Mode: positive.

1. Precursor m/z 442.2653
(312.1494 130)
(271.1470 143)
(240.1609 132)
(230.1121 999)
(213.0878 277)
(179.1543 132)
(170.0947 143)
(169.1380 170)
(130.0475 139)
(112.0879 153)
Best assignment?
Ion formula probably C20H36N5O6+. This spectrum alone may not be enough to confirm it. tR 2.6 min.

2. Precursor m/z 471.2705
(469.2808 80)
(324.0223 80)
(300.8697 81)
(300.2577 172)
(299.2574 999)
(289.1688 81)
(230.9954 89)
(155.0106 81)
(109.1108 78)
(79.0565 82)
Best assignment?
Likely the lipid LPG 15:0 (C21H43O9P, [M+H]+). tR 6.4 min.

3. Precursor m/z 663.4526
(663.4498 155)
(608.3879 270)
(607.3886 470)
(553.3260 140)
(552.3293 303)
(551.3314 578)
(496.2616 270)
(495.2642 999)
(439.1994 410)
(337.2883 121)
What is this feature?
The ion is C42H64O4P+. tR 8.4 min.

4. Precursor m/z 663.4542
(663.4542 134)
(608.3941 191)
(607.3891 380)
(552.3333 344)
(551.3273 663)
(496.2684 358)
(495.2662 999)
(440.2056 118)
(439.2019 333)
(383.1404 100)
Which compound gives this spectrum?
Likely Tris(2,4-di-tert-butylphenyl)phosphate, CC(C)(C)c1ccc(OP(=O)(Oc2ccc(C(C)(C)C)cc2C(C)(C)C)Oc2ccc(C(C)(C)C)cc2C(C)(C)C)c(C(C)(C)C)c1 (C42H63O4P, [M+H]+). Likely class: Organic phosphoric acids and derivatives. tR 8.8 min.
Structure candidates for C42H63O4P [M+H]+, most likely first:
- Tris(2,4-di-tert-butylphenyl)phosphate, CC(C)(C)c1ccc(OP(=O)(Oc2ccc(C(C)(C)C)cc2C(C)(C)C)Oc2ccc(C(C)(C)C)cc2C(C)(C)C)c(C(C)(C)C)c1 0.83
- not listed 0.17

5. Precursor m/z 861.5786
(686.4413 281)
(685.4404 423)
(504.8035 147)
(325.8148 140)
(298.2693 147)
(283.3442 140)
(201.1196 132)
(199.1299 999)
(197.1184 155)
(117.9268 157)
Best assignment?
Ion formula probably C48H82N2O9P+. Much of the strong signal is not assigned to this ion. tR 9.3 min.

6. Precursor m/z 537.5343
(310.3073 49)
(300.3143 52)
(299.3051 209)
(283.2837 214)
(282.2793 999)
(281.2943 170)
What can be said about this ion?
Tentatively N-[2-(hexadecanoylamino)ethyl]hexadecanamide, CCCCCCCCCCCCCCCC(=O)NCCNC(=O)CCCCCCCCCCCCCCC or a related isomer (C34H68N2O2, [M+H]+). Likely class: Fatty Acyls. tR 10.6 min.
Structure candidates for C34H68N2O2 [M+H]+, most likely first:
- N-[2-(hexadecanoylamino)ethyl]hexadecanamide, CCCCCCCCCCCCCCCC(=O)NCCNC(=O)CCCCCCCCCCCCCCC 0.65
- not listed 0.35

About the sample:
Source: Staphylococcus aureus
MS platform: maXis
Sample metadata: material: bacterial culture
Title: Microbial Demo Data ASM 2017
